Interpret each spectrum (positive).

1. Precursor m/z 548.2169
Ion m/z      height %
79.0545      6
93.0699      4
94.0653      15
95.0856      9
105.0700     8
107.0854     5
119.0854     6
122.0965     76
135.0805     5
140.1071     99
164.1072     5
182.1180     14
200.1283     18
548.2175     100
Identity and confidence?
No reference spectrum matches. Candidate ion formulas, none certain: C24H40NO9P2+ (100% of fragment height). Top candidate: [M+H]+ of C24H39NO9P2. Low-mass fragments fit 140.1071 C8H14NO+, 122.0965 C8H12N+, 105.0700 C8H9+, 95.0856 C7H11+, 94.0653 C6H8N+. RT = 452 s

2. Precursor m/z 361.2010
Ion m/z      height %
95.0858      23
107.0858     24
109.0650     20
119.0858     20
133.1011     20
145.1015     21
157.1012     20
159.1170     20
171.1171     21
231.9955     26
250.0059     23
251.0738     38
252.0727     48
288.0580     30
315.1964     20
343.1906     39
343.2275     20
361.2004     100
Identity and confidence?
The ion is C21H29O5+. (p = 0.99). RT = 506 s

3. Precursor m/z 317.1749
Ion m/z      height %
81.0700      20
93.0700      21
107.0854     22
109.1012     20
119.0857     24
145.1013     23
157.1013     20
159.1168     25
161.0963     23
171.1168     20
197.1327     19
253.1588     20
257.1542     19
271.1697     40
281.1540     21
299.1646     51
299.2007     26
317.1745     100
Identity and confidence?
Ion C19H25O4+, likely [M+H]+ of C19H24O4; structure open. (p = 0.73). RT = 495 s

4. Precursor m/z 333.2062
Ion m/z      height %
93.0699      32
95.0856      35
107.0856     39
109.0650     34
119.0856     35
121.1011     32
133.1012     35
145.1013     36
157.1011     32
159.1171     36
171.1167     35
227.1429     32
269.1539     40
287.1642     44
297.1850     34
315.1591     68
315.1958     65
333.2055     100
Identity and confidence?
Fragment formulas: 315.1958 C20H27O3+, 287.1642 C18H23O3+. The ion is C20H29O4+. (p = 1.00). RT = 484 s

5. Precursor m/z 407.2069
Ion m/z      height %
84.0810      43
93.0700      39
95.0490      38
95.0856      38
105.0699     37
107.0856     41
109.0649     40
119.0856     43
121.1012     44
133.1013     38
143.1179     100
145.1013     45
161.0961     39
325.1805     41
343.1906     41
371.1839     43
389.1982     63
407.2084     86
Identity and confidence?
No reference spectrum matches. Formula: undetermined. Neutral losses: CH2O2 + H2O to 343.1906. Low-mass fragments fit 143.1179 C7H15N2O+, 119.0856 C9H11+, 109.0649 C7H9O+, 107.0856 C8H11+, 84.0810 C5H10N+. Commonly read as 84.0810 (lysine or pipecolate immonium), though other structures fit. RT = 437 s

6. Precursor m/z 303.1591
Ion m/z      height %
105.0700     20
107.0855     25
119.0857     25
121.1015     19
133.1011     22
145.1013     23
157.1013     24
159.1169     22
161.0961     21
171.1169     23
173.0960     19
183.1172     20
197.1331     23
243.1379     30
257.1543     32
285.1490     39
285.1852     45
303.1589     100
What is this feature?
The ion is C18H23O4+. (p = 1.00). RT = 483 s

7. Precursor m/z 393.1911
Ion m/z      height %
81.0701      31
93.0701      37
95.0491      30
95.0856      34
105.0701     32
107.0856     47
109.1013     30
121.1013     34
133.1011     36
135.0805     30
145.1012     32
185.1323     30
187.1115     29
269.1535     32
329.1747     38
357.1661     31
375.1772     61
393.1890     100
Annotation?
Ion C21H29O7+, likely [M+H]+ of C21H28O7; structure open. (p = 0.88). RT = 449 s

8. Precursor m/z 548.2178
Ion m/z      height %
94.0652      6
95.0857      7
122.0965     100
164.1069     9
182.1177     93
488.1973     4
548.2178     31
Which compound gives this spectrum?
Ion formula probably C33H30N3O5+. This ion alone may not settle the call. (p = 0.79). RT = 477 s

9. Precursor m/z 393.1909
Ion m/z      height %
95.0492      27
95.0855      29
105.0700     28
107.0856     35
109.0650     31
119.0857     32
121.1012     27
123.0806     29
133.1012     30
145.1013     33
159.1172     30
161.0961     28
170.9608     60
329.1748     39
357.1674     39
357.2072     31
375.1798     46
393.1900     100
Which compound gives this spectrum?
Ion C21H29O7+, likely [M+H]+ of C21H28O7; structure open. (p = 0.85). RT = 431 s

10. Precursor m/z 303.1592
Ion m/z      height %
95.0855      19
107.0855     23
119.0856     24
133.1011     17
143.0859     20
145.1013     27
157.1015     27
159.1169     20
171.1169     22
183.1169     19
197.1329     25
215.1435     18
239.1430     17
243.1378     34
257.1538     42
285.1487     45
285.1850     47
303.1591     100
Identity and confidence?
The ion is C18H23O4+. (p = 1.00). RT = 424 s

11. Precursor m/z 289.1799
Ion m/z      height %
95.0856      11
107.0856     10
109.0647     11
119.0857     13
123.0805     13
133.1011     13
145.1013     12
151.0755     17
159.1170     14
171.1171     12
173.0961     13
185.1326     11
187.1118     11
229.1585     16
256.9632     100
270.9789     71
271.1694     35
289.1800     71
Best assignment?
Fragment formulas: 271.1694 C18H23O2+, 151.0755 C9H11O2+. The ion is C18H25O3+. (p = 1.00). RT = 530 s

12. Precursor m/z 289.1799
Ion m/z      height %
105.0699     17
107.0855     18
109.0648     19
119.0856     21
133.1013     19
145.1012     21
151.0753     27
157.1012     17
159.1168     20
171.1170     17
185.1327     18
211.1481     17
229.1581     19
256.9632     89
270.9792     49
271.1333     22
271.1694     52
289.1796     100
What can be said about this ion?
The ion is C18H25O3+. (p = 1.00). RT = 525 s

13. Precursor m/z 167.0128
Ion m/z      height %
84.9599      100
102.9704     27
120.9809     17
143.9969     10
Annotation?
Reads as inorganic or metal-containing ion. (p = 0.80). RT = 538 s

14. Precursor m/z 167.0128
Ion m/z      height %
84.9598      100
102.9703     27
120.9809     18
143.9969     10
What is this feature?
Reads as inorganic or metal-containing ion. (p = 0.80). RT = 532 s

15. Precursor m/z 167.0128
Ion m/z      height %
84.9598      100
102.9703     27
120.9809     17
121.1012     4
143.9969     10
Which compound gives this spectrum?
Reads as inorganic or metal-containing ion. (p = 0.80). RT = 518 s

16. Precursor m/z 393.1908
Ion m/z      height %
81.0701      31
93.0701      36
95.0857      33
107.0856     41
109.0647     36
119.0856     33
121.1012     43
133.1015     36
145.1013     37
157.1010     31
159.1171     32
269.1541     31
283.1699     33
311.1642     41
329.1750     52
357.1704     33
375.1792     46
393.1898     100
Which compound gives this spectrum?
Ion C21H29O7+, likely [M+H]+ of C21H28O7; structure open. (p = 0.90). RT = 423 s

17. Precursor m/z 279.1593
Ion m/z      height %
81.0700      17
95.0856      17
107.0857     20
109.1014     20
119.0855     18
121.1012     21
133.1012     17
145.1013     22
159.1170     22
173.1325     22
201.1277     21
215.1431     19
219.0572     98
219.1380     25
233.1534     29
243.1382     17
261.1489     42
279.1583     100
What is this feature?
Fragment formulas: 261.1489 C16H21O3+, 233.1534 C15H21O2+, 219.1380 C14H19O2+, 201.1277 C14H17O+, 173.1325 C13H17+, 107.0857 C8H11+. Ion C16H23O4+, likely [M+H]+ of C16H22O4; structure open. (p = 0.96). RT = 486 s

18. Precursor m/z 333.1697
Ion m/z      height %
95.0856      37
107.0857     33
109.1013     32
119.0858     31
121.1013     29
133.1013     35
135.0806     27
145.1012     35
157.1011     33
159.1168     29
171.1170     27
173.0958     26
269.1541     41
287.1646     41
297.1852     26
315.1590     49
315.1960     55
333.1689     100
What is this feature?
Peaks explained: 315.1590 C19H23O4+, 287.1646 C18H23O3+, 269.1541 C18H21O2+, 95.0856 C7H11+. The ion is C19H25O5+. (p = 1.00). RT = 476 s

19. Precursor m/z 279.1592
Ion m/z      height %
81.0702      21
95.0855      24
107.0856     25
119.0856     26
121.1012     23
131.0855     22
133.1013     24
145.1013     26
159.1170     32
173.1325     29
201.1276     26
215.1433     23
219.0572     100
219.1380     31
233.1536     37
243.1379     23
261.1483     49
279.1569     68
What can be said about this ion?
Peaks explained: 261.1483 C16H21O3+, 233.1536 C15H21O2+. Ion C16H23O4+, likely [M+H]+ of C16H22O4; structure open. (p = 0.96). RT = 441 s

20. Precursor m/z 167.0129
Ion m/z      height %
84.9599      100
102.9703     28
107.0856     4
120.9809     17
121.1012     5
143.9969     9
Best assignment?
Reads as inorganic or metal-containing ion. (p = 0.80). RT = 511 s

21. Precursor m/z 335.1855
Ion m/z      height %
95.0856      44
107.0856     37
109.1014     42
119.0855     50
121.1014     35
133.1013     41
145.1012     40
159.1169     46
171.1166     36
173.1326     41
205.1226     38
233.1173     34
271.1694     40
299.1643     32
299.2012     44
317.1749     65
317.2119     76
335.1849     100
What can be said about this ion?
Peaks explained: 317.1749 C19H25O4+, 119.0855 C9H11+. The ion is C19H27O5+. (p = 0.98). RT = 482 s

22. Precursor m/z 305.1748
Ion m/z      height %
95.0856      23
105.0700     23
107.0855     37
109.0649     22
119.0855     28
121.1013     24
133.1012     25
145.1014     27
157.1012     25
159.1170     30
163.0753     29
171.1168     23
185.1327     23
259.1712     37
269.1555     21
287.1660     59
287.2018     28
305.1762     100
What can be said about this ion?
Peaks explained: 163.0753 C10H11O2+, 157.1012 C12H13+, 119.0855 C9H11+, 107.0855 C8H11+. The ion is C18H25O4+. (p = 1.00). RT = 524 s

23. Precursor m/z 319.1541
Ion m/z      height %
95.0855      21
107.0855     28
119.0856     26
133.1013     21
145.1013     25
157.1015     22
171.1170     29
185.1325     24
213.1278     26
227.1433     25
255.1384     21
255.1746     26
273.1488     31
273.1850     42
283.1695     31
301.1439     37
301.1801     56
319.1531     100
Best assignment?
The ion is C18H23O5+. (p = 1.00). RT = 435 s

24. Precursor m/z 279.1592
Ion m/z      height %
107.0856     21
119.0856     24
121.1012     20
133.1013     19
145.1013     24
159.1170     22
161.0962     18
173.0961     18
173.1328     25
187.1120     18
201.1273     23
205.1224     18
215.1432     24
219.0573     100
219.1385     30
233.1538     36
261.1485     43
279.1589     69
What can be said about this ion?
Assigned ions: 261.1485 C16H21O3+, 233.1538 C15H21O2+, 219.1385 C14H19O2+, 215.1432 C15H19O+, 173.1328 C13H17+, 119.0856 C9H11+. Ion C16H23O4+, likely [M+H]+ of C16H22O4; structure open. (p = 0.89). RT = 467 s

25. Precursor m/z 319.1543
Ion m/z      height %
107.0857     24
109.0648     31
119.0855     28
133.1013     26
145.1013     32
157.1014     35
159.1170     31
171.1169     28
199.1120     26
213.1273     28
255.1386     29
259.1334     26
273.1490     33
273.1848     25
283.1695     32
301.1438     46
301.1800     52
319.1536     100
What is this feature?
The ion is C18H23O5+. (p = 1.00). RT = 427 s

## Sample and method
Source given for the study: environmental samples
Mass spectrometer: Q Exactive
Study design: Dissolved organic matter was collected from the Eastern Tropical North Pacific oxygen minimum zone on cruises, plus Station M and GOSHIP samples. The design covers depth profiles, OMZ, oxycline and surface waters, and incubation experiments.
Extract: solid phase extraction (PPL), methanol
Method: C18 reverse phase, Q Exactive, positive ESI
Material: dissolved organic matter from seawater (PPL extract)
Title: Lab ETNP 2017 and 2018
Repository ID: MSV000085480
